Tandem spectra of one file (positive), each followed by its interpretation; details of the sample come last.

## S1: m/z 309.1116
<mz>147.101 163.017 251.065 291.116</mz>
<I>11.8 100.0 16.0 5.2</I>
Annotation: Ion formula probably C19H17O4+. Elutes at 142 s.

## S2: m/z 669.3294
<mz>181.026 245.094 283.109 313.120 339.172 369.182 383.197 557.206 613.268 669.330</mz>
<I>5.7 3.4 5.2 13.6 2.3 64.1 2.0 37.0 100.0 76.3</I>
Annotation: Candidate ion formulas, none certain: C34H55O9P2+ (100% of fragment height); C41H46N2NaO5+ (100% of fragment height). Losses from the precursor: C4H8 to 613.268. Elutes at 492 s.

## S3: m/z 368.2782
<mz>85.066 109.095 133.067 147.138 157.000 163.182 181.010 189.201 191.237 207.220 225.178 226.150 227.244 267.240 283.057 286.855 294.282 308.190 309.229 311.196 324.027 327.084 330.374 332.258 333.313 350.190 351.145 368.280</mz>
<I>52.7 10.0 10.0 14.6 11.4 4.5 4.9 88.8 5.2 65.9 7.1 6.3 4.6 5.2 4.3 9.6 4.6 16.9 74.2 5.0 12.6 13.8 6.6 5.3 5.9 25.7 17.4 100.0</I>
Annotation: Ion formula probably C21H38NO4+. Elutes at 263 s.

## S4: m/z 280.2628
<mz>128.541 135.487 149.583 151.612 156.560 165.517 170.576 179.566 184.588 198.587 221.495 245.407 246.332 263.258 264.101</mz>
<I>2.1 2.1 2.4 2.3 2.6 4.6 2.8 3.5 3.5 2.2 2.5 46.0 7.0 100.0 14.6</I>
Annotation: Composition C18H34NO+; not identified further. Much of the strong signal is not assigned to this ion. Elutes at 487 s.

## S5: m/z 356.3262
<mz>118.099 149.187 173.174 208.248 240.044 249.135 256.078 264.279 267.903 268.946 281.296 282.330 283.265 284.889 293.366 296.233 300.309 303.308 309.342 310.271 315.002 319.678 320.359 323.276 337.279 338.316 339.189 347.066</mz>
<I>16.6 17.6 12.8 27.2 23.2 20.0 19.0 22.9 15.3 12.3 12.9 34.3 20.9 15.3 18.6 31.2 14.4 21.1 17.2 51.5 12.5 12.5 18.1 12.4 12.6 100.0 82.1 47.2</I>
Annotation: Losses from the precursor: H2O to 338.316, C2H5NO2 to 281.296. Elutes at 405 s.

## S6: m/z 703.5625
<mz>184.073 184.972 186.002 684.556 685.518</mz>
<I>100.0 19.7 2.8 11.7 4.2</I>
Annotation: Candidate ion formulas, none certain: C40H80O7P+ (67% of fragment height). Elutes at 966 s.

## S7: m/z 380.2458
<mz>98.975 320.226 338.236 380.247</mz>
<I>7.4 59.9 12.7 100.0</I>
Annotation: Candidate ion formulas, none certain: C18H38NO5S+ (94% of fragment height). Losses from the precursor: C2H2O to 338.236, C2H4O2 to 320.226. Elutes at 577 s.

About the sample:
Organism: Homo sapiens
Material: plasma
Method: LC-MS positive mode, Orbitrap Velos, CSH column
Extract: modified Folch chloroform/methanol
Dataset: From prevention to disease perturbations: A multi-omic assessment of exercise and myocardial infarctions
